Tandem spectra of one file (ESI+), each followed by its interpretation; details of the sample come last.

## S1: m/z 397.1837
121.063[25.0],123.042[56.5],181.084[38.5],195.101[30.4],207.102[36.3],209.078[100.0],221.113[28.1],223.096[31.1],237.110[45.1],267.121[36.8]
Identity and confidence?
Likely formula C18H30O8 ([M+Na]+, ion C18H30NaO8+). This scan alone may not settle the call. Retention time: 7.4 min.
Fragment ions: 207.102 = C12H15O3+ | 221.113 = C11H18NaO3+ | 223.096 = C12H15O4+

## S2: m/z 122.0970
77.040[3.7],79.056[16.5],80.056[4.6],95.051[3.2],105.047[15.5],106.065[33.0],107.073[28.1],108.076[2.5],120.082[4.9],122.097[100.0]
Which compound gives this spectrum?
Likely formula C8H11N ([M+H]+, ion C8H12N+). This scan alone may not settle the call. Retention time: 6.7 min.
Structure candidates for C8H11N [M+H]+, most likely first: 2,4,6-Trimethylpyridine, Cc1cc(C)nc(C)c1 (17%) | 3,5-Xylidine, Cc1cc(C)cc(N)c1 (3%) | 2,3-Xylidine, Cc1cccc(N)c1C (3%) | 2,4-Dimethylaniline, Cc1ccc(N)c(C)c1 (3%) | none of these (74%)
Fragment ions: 106.065 = C7H8N+ loss of CH4 | 122.097 = C8H12N+ precursor

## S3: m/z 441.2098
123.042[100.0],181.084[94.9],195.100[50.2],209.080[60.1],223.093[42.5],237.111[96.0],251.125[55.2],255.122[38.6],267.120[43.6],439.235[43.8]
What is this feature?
Likely formula C20H34O9 ([M+Na]+, ion C20H34NaO9+). This scan alone may not settle the call. Retention time: 6.8 min.
Fragment ions: 223.093 = C10H16NaO4+ | 251.125 = C12H20NaO4+

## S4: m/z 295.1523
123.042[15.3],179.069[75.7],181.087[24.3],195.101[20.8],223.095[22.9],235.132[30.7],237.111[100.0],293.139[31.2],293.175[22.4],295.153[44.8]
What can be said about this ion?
Ion formula probably C14H24NaO5+. Retention time: 7.2 min.

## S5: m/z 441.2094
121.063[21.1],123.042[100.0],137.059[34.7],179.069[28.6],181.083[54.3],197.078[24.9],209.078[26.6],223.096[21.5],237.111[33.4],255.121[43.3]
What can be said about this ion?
Likely formula C20H34O9 ([M+Na]+, ion C20H34NaO9+). This scan alone may not settle the call. Retention time: 7.4 min.
Fragment ions: 223.096 = C12H15O4+

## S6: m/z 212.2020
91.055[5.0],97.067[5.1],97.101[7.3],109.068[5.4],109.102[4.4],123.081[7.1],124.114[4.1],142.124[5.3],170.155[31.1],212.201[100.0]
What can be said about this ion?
Likely formula C13H25NO ([M+H]+, ion C13H26NO+). Retention time: 4.4 min.
Structure candidates for C13H25NO [M+H]+, most likely first: N-Ethyl-4-menthane-3-carboxamide, CCNC(=O)C1CC(C)CCC1C(C)C (19%) | none of these (81%)
Fragment ions: 91.055 = C7H7+ | 97.101 = C7H13+ | 109.102 = C8H13+ | 170.155 = C10H20NO+ loss of C3H6 | 212.201 = C13H26NO+ precursor

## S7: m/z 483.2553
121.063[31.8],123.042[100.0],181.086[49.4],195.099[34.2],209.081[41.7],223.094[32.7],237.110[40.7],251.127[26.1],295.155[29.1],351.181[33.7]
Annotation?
Tentative formulas, best first: C23H40NaO9+ (score 0.09, explains 95%). Retention time: 6.7 min.

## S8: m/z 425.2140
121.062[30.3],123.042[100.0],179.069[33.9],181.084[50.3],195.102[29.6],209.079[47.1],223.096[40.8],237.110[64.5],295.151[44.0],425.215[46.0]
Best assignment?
Likely formula C20H34O8 ([M+Na]+, ion C20H34NaO8+). Retention time: 7.6 min.
Fragment ions: 223.096 = C12H15O4+ | 425.215 = C20H34NaO8+ precursor

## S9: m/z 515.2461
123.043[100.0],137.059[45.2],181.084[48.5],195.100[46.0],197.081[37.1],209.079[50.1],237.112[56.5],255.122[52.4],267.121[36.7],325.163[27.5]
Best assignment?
Ion formula probably C21H35N6O9+. This spectrum alone may not be enough to confirm it. Retention time: 7.3 min.

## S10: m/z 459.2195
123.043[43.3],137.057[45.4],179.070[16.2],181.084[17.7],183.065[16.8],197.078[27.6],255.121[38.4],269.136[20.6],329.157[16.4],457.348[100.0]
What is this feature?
Likely magnesium adduct ion: MgC16H38N3O8Cl+. Retention time: 7.6 min.

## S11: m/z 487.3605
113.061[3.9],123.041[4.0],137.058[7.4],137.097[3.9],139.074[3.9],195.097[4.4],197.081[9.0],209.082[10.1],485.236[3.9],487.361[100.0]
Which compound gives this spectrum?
Low-mass fragments fit 137.097 C9H13O+, 113.061 C6H9O2+. Retention time: 5.8 min.

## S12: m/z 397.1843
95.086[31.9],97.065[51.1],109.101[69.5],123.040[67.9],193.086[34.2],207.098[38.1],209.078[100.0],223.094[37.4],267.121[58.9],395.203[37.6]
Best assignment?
Low-mass fragments fit 109.101 C8H13+, 97.065 C6H9O+, 95.086 C7H11+. Tentative formulas, best first: C18H30NaO8+ (score 0.12, explains 86%). Retention time: 5.8 min.

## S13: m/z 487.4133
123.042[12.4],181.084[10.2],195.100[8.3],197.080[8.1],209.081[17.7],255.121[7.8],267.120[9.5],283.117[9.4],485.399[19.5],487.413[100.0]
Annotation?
Unassigned. Retention time: 6.9 min.

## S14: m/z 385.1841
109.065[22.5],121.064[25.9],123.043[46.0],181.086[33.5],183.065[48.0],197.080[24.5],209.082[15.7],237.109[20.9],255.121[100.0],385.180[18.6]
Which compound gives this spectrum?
Ion formula probably C19H29O8+. This scan alone may not settle the call. Retention time: 6.4 min.
Fragment ions: 109.065 = C7H9O+ | 385.180 = C19H29O8+ precursor

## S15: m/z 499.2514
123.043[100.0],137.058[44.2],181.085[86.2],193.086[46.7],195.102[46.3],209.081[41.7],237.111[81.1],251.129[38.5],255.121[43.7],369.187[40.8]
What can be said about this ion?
Tentative formulas, best first: C23H40NaO10+ (score 0.11, explains 96%). Retention time: 7.0 min.

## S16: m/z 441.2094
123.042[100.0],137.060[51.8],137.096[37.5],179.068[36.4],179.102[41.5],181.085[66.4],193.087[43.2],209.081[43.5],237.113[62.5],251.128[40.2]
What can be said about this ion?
Likely formula C20H34O9 ([M+Na]+, ion C20H34NaO9+). This scan alone may not settle the call. Retention time: 6.2 min.
Fragment ions: 137.096 = C9H13O+ | 193.087 = C11H13O3+ | 251.128 = C14H19O4+

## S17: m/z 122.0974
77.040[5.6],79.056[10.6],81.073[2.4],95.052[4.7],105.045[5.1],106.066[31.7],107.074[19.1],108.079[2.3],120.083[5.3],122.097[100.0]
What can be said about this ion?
Likely formula C8H11N ([M+H]+, ion C8H12N+). This scan alone may not settle the call. Retention time: 7.3 min.
Structure candidates for C8H11N [M+H]+, most likely first: 2,4,6-Trimethylpyridine, Cc1cc(C)nc(C)c1 (20%) | 2,4-Dimethylaniline, Cc1ccc(N)c(C)c1 (6%) | N,N-Dimethylaniline, CN(C)c1ccccc1 (3%) | none of these (71%)
Fragment ions: 106.066 = C7H8N+ loss of CH4 | 122.097 = C8H12N+ precursor

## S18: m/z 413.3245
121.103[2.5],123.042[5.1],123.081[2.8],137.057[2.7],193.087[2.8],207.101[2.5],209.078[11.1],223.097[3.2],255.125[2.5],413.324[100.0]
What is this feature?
Not annotated. Retention time: 6.1 min.

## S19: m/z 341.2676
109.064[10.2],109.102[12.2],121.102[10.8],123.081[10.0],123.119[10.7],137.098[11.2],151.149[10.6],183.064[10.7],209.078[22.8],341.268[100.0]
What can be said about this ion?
Ion formula probably C20H37O4+. Retention time: 5.6 min.

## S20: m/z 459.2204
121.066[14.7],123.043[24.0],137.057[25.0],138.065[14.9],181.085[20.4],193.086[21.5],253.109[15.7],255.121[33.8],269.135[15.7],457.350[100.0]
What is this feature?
Likely magnesium adduct ion: MgC16H38N3O8Cl+. Retention time: 6.2 min.

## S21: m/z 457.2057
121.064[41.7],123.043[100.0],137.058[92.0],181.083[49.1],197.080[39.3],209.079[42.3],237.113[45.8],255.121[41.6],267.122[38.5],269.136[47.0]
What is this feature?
Likely formula C20H34O10 ([M+Na]+, ion C20H34NaO10+). Retention time: 7.2 min.

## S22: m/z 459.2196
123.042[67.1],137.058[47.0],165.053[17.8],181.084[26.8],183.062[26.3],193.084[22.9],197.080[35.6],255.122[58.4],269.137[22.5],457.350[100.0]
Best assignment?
Likely magnesium adduct ion: MgC16H38N3O8Cl+. Retention time: 7.0 min.

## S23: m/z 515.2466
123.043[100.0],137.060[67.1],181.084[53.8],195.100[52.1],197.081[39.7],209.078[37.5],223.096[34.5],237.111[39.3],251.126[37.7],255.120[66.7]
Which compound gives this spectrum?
Ion formula probably C21H35N6O9+. This spectrum alone may not be enough to confirm it. Retention time: 6.7 min.

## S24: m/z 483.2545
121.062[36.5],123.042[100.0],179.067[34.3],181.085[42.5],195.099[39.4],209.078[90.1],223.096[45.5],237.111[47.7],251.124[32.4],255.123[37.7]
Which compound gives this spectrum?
Tentative formulas, best first: C23H40NaO9+ (score 0.09, explains 96%). Retention time: 7.3 min.

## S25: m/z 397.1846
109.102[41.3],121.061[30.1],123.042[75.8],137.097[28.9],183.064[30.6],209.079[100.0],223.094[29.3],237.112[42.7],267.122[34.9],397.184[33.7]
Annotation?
Ion formula probably C20H29O8+. Retention time: 6.7 min.
Structure candidates for C20H28O8 [M+H]+, most likely first: COC(=O)C=CC(=O)OC1OC2OC3(C)CCC4C(C)CCC(C1C)C24OO3 (31%) | none of these (69%)
Fragment ions: 137.097 = C9H13O+ | 397.184 = C20H29O8+ precursor

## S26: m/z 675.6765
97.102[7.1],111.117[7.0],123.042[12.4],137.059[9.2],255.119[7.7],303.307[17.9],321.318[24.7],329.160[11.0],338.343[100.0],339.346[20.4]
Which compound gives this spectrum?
Ion formula C44H87N2O2+; adduct and structure open. This scan alone may not settle the call. Retention time: 6.8 min.
Fragment ions: 97.102 = C7H13+ | 111.117 = C8H15+ | 338.343 = C22H44NO+

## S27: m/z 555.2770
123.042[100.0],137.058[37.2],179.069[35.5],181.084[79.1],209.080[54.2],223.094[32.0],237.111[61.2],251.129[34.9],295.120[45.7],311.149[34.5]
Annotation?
Tentative formulas, best first: C26H44NaO11+ (score 0.11, explains 90%). Retention time: 7.1 min.

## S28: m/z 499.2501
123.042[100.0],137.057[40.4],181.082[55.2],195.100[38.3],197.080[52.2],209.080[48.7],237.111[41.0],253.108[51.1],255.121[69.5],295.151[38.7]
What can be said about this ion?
Tentative formulas, best first: C23H40NaO10+ (score 0.10, explains 96%). Retention time: 7.6 min.

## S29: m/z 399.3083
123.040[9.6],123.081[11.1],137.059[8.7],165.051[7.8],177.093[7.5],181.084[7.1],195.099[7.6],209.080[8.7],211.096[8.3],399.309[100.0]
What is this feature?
Ion formula probably C21H44NaO5+. This ion alone may not settle the call. Retention time: 5.9 min.

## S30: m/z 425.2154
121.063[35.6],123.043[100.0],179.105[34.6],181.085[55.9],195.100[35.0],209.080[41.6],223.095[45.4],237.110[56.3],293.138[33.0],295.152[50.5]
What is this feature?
Likely formula C20H34O8 ([M+Na]+, ion C20H34NaO8+). Retention time: 7.0 min.
Fragment ions: 179.105 = C9H16NaO2+

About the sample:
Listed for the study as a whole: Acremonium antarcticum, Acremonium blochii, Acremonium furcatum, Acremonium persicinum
MS platform: impact HD
Preparation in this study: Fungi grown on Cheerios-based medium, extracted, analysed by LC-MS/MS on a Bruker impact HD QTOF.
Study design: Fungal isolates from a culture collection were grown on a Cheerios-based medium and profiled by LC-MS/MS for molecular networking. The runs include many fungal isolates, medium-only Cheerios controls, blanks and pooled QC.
Run details: method: LC-MS/MS, Bruker impact HD; medium: Cheerios-based medium
Project: Metabolomic fungi samples grown on a Cheerios-based medium
Tags: Metabolomic, fungi, Microbes, Cheerios
